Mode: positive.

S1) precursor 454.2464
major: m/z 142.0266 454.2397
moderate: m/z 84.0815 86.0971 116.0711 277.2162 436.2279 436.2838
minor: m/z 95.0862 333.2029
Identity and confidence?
Low-mass fragments fit 116.0711 C5H10NO2+, 95.0862 C7H11+, 86.0971 C5H12N+, 84.0815 C5H10N+. Commonly read as 84.0815 (lysine or pipecolate immonium), though other structures fit. Ranked ion formulas (unconfirmed): C20H40NO8S+, score 0.09. It comes off at 323 s.

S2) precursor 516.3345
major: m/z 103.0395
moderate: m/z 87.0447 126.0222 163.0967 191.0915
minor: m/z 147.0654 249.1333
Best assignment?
Ranked ion formulas (unconfirmed): C27H50NO6S+, score 0.57. Assuming C27H50NO6S+: main product ions: 191.0915 C8H15O5+, 126.0222 C2H8NO3S+, 103.0395 C4H7O3+. It comes off at 329 s.

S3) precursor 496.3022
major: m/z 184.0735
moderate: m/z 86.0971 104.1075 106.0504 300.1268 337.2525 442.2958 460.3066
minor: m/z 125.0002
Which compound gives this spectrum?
C23H47NO8P+; most likely C23H46NO8P as [M+H]+. No structure assigned. Class: Glycerophospholipids. It comes off at 335 s.

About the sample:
Organism or sample type: Mus musculus
Mass spectrometer: Q Exactive
Preparation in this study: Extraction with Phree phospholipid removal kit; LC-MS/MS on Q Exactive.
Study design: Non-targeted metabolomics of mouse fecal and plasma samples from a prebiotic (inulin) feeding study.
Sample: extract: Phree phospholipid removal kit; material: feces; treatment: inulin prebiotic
Dataset: Plasma and Fecal Samples
Tags: metabolomics, plasma
Accession: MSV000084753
